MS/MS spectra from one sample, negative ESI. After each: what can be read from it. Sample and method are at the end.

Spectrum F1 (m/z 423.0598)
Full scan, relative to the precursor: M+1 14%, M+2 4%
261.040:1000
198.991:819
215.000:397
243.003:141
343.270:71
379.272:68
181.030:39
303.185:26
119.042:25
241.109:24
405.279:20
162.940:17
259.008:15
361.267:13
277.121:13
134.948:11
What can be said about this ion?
C15H19O12S-; most likely C15H20O12S as [M-H]-. No structure assigned. A better scan would help confirm this. Retention time: 27.9 min. Collision energy 35.
Possible structures for C15H20O12S [M-H]- (probability): 0.07 O=C(O)C(Cc1ccc(OS(=O)(=O)O)cc1)OC1OC(CO)C(O)C(O)C1O (in silico); 0.05 O=C(OC1OC(CO)C(O)C(O)C1O)C(O)Cc1ccc(OS(=O)(=O)O)cc1 (in silico); 0.88 not listed
Peak formulas, by exact mass: 261.040 C13H9O6-; 198.991 C4H7O7S-

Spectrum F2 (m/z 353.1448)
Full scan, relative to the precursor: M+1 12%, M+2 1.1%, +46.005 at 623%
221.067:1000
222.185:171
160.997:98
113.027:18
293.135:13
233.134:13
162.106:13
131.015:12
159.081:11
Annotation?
[M-H]- of C14H26O10; a weak lead is CCCOC1OC(CO)C(O)C(O)C1OC1OCC(O)C(O)C1O or something close to it. A better scan would help confirm this. Retention time: 28.1 min. Collision energy 35.
Possible structures for C14H26O10 [M-H]- (probability): 0.24 CCCOC1OC(CO)C(O)C(O)C1OC1OCC(O)C(O)C1O; 0.03 CCCOC1OC(COC2OCC(O)C(O)C2O)C(O)C(O)C1O; 0.73 not listed
Peak formulas, by exact mass: 221.067 C8H13O7-

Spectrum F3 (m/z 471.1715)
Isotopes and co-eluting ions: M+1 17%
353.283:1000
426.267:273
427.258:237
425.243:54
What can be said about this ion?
Tentative composition C18H31O14-. A better scan would help confirm this. Some main peaks are unassigned, so the spectrum may be mixed. Retention time: 27.6 min. Collision energy 35.

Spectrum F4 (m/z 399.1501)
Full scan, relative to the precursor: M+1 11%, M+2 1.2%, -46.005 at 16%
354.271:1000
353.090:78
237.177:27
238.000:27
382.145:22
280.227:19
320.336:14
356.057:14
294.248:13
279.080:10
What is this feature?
Tentative composition C15H27O12-. A better scan would help confirm this. Some main peaks are unassigned, so the spectrum may be mixed. Retention time: 27.6 min. Collision energy 35.

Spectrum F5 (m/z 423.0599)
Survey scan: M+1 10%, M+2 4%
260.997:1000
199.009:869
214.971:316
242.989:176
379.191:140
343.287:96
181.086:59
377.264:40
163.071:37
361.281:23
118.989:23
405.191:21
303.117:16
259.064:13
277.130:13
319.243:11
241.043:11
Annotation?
Ion formula C15H19O12S-; adduct and structure open. A better scan would help confirm this. Some main peaks are unassigned, so the spectrum may be mixed. Retention time: 27.8 min. Collision energy 35.

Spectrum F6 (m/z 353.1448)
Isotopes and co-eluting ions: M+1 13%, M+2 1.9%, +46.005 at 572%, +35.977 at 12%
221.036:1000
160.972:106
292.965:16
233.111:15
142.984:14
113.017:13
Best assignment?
Tentative composition C14H25O10-. A better scan would help confirm this. Some main peaks are unassigned, so the spectrum may be mixed. Retention time: 28.0 min. Collision energy 35.

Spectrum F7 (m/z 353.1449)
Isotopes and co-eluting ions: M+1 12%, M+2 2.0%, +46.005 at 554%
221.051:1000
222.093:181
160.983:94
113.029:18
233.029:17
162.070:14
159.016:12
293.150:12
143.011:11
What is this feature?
Ion formula C14H25O10-; adduct and structure open. A better scan would help confirm this. Retention time: 27.7 min. Collision energy 35.

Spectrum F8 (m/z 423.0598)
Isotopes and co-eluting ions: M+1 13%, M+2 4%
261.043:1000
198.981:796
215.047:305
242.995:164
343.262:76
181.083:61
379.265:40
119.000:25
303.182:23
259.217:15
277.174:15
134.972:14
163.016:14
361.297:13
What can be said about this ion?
Ion formula C15H19O12S-; adduct and structure open. A better scan would help confirm this. Retention time: 28.3 min. Collision energy 35.

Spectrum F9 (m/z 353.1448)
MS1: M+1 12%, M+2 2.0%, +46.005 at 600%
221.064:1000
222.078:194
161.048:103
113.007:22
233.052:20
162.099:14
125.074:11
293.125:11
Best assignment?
Tentative composition C14H25O10-. A better scan would help confirm this. Some main peaks are unassigned, so the spectrum may be mixed. Retention time: 27.7 min. Collision energy 35.

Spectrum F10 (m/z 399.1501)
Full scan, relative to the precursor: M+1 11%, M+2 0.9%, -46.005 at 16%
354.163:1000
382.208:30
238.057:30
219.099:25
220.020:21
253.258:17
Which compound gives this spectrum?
Tentative composition C15H27O12-. A better scan would help confirm this. Some main peaks are unassigned, so the spectrum may be mixed. Retention time: 27.6 min. Collision energy 35.

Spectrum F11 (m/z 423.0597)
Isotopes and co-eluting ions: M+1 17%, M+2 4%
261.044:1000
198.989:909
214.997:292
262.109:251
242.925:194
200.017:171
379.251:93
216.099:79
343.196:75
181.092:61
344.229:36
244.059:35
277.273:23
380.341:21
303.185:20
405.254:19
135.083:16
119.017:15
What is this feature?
C15H19O12S-; most likely C15H20O12S as [M-H]-. No structure assigned. A better scan would help confirm this. Retention time: 27.9 min. Collision energy 35.
Possible structures for C15H20O12S [M-H]- (probability): 0.07 O=C(O)C(Cc1ccc(OS(=O)(=O)O)cc1)OC1OC(CO)C(O)C(O)C1O (in silico); 0.05 O=C(OC1OC(CO)C(O)C(O)C1O)C(O)Cc1ccc(OS(=O)(=O)O)cc1 (in silico); 0.88 not listed
Peak formulas, by exact mass: 261.044 C10H13O6S-

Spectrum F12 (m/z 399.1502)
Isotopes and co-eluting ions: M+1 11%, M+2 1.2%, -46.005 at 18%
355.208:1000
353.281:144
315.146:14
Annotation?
Tentative composition C15H27O12-. This ion alone may not settle the call. Some main peaks are unassigned, so the spectrum may be mixed. Retention time: 27.8 min. Collision energy 35.

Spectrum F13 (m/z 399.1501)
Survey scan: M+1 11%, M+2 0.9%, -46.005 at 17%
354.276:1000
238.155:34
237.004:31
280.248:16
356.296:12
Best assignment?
Tentative composition C15H27O12-. This ion alone may not settle the call. Some main peaks are unassigned, so the spectrum may be mixed. Retention time: 28.0 min. Collision energy 35.

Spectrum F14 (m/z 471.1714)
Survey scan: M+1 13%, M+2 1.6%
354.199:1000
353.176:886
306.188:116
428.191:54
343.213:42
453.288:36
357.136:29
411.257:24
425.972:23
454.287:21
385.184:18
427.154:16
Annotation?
Tentative composition C18H31O14-. A better scan would help confirm this. Some main peaks are unassigned, so the spectrum may be mixed. Retention time: 28.1 min. Collision energy 35.

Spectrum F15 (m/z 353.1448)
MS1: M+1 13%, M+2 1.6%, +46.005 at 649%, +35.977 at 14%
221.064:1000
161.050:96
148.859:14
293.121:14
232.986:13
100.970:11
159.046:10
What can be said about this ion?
Tentative composition C14H25O10-. A better scan would help confirm this. Some main peaks are unassigned, so the spectrum may be mixed. Retention time: 27.9 min. Collision energy 35.

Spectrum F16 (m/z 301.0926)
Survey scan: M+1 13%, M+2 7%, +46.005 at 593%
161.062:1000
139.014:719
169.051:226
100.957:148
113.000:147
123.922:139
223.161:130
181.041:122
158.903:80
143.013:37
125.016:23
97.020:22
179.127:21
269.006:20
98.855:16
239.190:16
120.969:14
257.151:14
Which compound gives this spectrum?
Tentative composition C13H17O8-. This ion alone may not settle the call. Some main peaks are unassigned, so the spectrum may be mixed. Retention time: 28.3 min. Collision energy 35.

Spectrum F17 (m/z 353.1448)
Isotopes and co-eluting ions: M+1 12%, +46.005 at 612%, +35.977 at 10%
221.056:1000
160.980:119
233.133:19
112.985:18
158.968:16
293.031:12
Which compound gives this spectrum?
Ion formula C14H25O10-; adduct and structure open. A better scan would help confirm this. Some main peaks are unassigned, so the spectrum may be mixed. Retention time: 27.6 min. Collision energy 35.

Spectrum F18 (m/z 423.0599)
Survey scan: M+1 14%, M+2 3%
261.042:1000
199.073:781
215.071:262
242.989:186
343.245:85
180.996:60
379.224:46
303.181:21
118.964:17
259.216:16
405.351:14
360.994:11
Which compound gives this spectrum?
Ion formula C15H19O12S-; adduct and structure open. A better scan would help confirm this. Retention time: 28.2 min. Collision energy 35.

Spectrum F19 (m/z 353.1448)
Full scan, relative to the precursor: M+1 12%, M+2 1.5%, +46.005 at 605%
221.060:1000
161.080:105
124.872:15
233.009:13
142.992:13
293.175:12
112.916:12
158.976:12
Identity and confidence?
Tentative composition C14H25O10-. A better scan would help confirm this. Some main peaks are unassigned, so the spectrum may be mixed. Retention time: 28.0 min. Collision energy 35.

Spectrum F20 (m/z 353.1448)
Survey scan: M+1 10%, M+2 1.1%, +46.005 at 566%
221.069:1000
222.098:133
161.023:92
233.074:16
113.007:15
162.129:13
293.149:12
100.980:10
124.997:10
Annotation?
Tentative composition C14H25O10-. A better scan would help confirm this. Some main peaks are unassigned, so the spectrum may be mixed. Retention time: 28.1 min. Collision energy 35.

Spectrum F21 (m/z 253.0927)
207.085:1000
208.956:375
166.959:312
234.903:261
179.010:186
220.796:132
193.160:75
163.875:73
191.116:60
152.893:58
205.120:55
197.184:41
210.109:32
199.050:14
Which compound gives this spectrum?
Tentative composition C9H17O8-. Some main peaks are unassigned, so the spectrum may be mixed. Retention time: 27.9 min. Collision energy 35.

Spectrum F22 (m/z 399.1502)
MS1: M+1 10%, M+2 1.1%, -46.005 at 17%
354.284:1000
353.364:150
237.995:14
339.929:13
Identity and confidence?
Tentative composition C15H27O12-. This ion alone may not settle the call. Some main peaks are unassigned, so the spectrum may be mixed. Retention time: 28.0 min. Collision energy 35.

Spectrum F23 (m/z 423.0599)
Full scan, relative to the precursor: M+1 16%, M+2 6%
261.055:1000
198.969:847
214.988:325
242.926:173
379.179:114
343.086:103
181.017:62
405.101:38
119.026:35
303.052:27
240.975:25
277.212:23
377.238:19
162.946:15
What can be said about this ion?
Ion formula C15H19O12S-; adduct and structure open. A better scan would help confirm this. Some main peaks are unassigned, so the spectrum may be mixed. Retention time: 27.9 min. Collision energy 35.

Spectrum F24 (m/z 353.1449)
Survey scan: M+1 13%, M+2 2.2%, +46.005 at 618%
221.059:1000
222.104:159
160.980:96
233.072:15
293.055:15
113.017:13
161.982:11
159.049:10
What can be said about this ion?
Ion formula C14H25O10-; adduct and structure open. A better scan would help confirm this. Some main peaks are unassigned, so the spectrum may be mixed. Retention time: 27.7 min. Collision energy 35.

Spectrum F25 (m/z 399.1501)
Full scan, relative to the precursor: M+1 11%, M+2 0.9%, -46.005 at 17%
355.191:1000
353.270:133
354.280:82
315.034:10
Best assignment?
Tentative composition C15H27O12-. This ion alone may not settle the call. Some main peaks are unassigned, so the spectrum may be mixed. Retention time: 28.0 min. Collision energy 35.

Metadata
Listed for the study as a whole: Petroselinum crispum, blank sample
Acquired on: LTQ-FT (Thermo Fisher Scientific)
This injection: treatment: cultivation shelf grown; organism: Petroselinum crispum; cultivar: Paramount; tissue: root
Title: LC-MS analysis of parsley
Accession: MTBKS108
